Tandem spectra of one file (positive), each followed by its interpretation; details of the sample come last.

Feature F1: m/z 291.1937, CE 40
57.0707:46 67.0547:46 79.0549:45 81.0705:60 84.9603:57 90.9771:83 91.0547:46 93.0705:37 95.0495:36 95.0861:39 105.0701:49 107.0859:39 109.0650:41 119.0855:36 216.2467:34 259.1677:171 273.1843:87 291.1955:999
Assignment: Ion formula probably C18H27O3+. (p = 0.70) The spectrum may be mixed. RT 417 s.
Peak assignments: 57.0707 = C4H9+; 67.0547 = C5H7+; 79.0549 = C6H7+; 81.0705 = C6H9+; 91.0547 = C7H7+; 93.0705 = C7H9+; 95.0495 = C6H7O+; 95.0861 = C7H11+; 105.0701 = C8H9+; 107.0859 = C8H11+; 109.0650 = C7H9O+; 119.0855 = C9H11+; 291.1955 = C18H27O3+ precursor

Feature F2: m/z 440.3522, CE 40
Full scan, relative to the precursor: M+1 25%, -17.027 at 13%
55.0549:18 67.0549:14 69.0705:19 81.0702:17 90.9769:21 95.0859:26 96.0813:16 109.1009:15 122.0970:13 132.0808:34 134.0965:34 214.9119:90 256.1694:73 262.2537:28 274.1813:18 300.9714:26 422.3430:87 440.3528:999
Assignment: Ion formula probably C29H46NO2+. A better scan would help confirm this. (p = 0.80). RT 417 s.
Peak assignments: 55.0549 = C4H7+; 67.0549 = C5H7+; 69.0705 = C5H9+; 81.0702 = C6H9+; 95.0859 = C7H11+; 96.0813 = C6H10N+; 109.1009 = C8H13+; 122.0970 = C8H12N+; 132.0808 = C9H10N+; 134.0965 = C9H12N+; 256.1694 = C17H22NO+; 262.2537 = C18H32N+; 274.1813 = C17H24NO2+; 422.3430 = C29H44NO+ loss of H2O; 440.3528 = C29H46NO2+ precursor

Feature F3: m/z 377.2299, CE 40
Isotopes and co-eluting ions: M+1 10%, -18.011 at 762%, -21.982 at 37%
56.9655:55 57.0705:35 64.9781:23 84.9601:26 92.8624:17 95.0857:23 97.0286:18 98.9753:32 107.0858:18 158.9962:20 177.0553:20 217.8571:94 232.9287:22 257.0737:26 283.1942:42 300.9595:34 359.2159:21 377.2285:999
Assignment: Fragments with one fitting formula: 107.0858 C8H11+, 97.0286 C5H5O2+, 95.0857 C7H11+, 57.0705 C4H9+. RT 417 s.

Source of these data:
Species: Triticum aestivum
Acquired on: Thermo Q Exactive HF-X Orbitrap
Extract: 80% methanol
Strain: Zhengmai 7698
Material: grain
Method: positive polarity, C18
Run details: cultivar: ZM7698; sample source: wheat grains
Study: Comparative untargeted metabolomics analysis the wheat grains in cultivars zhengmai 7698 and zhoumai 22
